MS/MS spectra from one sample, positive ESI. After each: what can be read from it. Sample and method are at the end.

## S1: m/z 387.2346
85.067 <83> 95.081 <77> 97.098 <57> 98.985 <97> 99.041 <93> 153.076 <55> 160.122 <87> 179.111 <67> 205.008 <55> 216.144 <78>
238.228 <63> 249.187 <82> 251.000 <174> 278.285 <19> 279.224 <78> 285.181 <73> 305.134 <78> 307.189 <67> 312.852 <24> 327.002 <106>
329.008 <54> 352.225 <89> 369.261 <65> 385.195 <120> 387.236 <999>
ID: Composition C18H36NaO7+; not identified further. Another ion of the same compound would help confirm this. Elutes at 296 s.

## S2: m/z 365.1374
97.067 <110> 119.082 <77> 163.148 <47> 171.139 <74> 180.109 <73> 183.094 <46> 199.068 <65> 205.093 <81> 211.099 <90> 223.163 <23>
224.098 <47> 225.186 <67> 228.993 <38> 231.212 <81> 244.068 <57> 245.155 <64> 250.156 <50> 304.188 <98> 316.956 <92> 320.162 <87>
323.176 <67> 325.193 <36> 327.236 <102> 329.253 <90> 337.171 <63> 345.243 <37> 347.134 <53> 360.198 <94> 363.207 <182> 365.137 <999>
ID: Tentative composition C20H22NaO5+. Another ion of the same compound would help confirm this. Elutes at 292 s.

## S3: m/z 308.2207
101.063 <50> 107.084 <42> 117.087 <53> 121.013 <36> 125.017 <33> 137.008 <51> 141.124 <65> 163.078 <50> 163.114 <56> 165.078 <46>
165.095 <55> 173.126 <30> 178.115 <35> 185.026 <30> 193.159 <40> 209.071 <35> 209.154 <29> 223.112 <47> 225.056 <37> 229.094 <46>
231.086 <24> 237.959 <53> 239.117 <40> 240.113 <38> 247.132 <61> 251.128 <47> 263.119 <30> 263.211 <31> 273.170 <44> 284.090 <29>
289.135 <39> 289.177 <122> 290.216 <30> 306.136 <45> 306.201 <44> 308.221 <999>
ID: Tentative composition C18H30NO3+. Elutes at 284 s.

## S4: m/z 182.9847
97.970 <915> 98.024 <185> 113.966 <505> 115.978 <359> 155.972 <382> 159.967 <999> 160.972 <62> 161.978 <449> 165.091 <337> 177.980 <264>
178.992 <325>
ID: Likely inorganic or metal-containing ion. This scan alone may not settle the call. Confidence 0.76. Elutes at 281 s.

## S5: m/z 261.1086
102.321 <45> 141.091 <147> [C8H13O2+] 261.109 <999> [precursor]
ID: Tentative composition C13H18NaO4+. This scan alone may not settle the call. Confidence 0.70. Elutes at 285 s.
Candidates for C13H18O4 [M+Na]+, with the chance of each: 2-phenylethyl 3-hydroperoxy-3-methylbutanoate, CC(C)(CC(=O)OCCc1ccccc1)OO (10%) | not listed (90%)

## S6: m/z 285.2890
83.083 <6> 89.058 <6> 97.103 <6> 183.177 <17> 186.142 <7> 225.149 <7> 240.231 <548> [C15H30NO+] 241.236 <96> 242.239 <8> 243.232 <11>
285.289 <999> [precursor]
ID: C17H37N2O+; most likely C17H36N2O as [M+H]+. No structure assigned. This scan alone may not settle the call. Confidence 0.90. Elutes at 287 s.
Candidates for C17H36N2O [M+H]+, with the chance of each: N-[3-(Dimethylamino)propyl]dodecanamide, CCCCCCCCCCCC(=O)NCCCN(C)C (9%) | N-[2-(dimethylamino)ethyl]tridecanamide, CCCCCCCCCCCCC(=O)NCCN(C)C (4%) | N-[3-(ethylamino)propyl]dodecanamide, CCCCCCCCCCCC(=O)NCCCNCC (3%) | not listed (84%)

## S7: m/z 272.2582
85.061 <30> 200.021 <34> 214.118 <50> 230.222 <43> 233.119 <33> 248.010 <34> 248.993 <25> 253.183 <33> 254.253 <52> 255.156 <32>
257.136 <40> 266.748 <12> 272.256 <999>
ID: Tentative composition C16H34NO2+. Elutes at 293 s.

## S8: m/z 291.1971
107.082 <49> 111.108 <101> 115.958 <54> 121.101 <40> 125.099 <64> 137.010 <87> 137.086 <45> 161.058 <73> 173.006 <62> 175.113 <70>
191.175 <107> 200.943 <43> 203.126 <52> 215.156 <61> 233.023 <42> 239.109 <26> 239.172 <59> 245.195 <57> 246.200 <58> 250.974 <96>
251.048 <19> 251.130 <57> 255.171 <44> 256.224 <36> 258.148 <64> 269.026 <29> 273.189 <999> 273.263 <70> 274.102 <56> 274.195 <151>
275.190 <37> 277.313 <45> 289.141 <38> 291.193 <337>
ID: Composition C18H27O3+; not identified further. This scan alone may not settle the call. Elutes at 285 s.

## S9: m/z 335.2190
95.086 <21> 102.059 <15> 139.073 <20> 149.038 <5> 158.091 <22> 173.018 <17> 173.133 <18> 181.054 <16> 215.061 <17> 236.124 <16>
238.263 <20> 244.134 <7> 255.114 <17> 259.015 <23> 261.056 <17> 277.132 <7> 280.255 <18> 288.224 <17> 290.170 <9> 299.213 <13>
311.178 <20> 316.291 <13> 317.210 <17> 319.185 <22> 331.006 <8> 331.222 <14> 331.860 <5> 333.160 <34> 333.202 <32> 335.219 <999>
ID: Tentative composition C18H32NaO4+. This scan alone may not settle the call. Elutes at 293 s.

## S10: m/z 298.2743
97.066 <56> 119.082 <43> 121.099 <65> 123.114 <43> 139.006 <31> 157.002 <36> 163.111 <61> [C11H15O+] 172.111 <64> 197.187 <61> 202.190 <37>
231.057 <32> 235.225 <34> 236.205 <32> 237.216 <37> 238.225 <62> 239.234 <42> 250.254 <44> [C17H32N+] 251.248 <46> 252.270 <47> 257.251 <80>
259.029 <47> 260.233 <122> 261.183 <67> 261.246 <32> 262.228 <38> 262.252 <33> 268.261 <71> [C17H34NO+] 275.252 <39> 276.256 <51> 278.246 <66>
279.227 <68> 280.263 <999> [C18H34NO+] 281.207 <38> 281.248 <136> [C18H33O2+] 285.246 <28> 298.272 <537> [precursor]
ID: C18H36NO2+; most likely C18H35NO2 as [M+H]+. No structure assigned. Confidence 0.81. Elutes at 296 s.

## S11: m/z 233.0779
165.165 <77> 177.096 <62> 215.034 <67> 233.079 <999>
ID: Composition C11H14NaO4+; not identified further. This scan alone may not settle the call. Elutes at 284 s.

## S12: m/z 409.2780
96.925 <84> 107.086 <28> 133.085 <40> [C6H13O3+] 133.099 <79> 171.138 <999> [C10H19O2+] 172.135 <173> 174.133 <84> 177.114 <47> 206.129 <73> 245.071 <62>
257.049 <87> 275.127 <58> 276.173 <70> 281.198 <50> [C13H29O6+] 284.286 <32> 293.164 <28> 293.203 <60> 295.148 <80> 311.185 <69> [C17H27O5+] 319.073 <40>
327.004 <72> 331.210 <61> [C17H31O6+] 332.175 <63> 341.249 <45> 347.149 <58> 348.991 <62> 349.991 <49> 350.990 <52> 351.981 <46> 352.011 <55>
355.215 <52> 357.248 <40> 374.225 <34> 374.980 <28> 375.268 <61> 407.224 <102>
ID: Tentative composition C20H41O8+. Confidence 0.55. Elutes at 298 s.
Candidates for C20H40O8 [M+H]+, with the chance of each: CCCCCCCC(=O)OCCOCCOCCOCCOCCOCCO (14%) | CCCCC(CC)C(=O)OCCOCCOCCOCCOCCOCCO (11%) | not listed (75%)

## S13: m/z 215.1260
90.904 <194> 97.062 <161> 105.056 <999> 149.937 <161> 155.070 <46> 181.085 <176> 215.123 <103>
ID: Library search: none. Ranked ion formulas (unconfirmed): C11H19O4+ 0.09. Elutes at 283 s.

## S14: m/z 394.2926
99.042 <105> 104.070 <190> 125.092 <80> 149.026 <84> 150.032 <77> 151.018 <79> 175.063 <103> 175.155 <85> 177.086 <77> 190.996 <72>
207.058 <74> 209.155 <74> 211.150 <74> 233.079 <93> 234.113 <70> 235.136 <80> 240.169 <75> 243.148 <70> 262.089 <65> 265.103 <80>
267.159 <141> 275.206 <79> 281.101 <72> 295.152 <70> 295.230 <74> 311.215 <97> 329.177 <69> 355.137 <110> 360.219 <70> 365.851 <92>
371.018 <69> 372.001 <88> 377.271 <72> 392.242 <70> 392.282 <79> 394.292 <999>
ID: Tentative composition C23H40NO4+. This scan alone may not settle the call. Elutes at 287 s.

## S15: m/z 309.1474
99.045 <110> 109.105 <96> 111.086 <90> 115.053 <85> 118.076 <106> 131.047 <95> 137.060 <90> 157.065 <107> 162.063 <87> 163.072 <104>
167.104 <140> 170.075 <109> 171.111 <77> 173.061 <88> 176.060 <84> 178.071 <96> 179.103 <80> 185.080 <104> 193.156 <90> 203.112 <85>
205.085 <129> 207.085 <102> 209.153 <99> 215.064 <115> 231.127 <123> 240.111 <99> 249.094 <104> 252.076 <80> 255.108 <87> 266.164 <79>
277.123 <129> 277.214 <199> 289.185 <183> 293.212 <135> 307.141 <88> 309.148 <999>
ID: Tentative composition C20H21O3+. This scan alone may not settle the call. Elutes at 290 s.

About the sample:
Source: Homo sapiens
Mass spectrometer: maXis
Study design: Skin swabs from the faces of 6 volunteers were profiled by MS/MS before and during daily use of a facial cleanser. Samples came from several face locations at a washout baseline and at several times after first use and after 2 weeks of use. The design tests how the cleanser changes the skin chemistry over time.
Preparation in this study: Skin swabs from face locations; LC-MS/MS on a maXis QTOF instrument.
Time: end of washout, week 4
Treatment: no cleanser (washout, water only)
Material: facial skin swab
Title: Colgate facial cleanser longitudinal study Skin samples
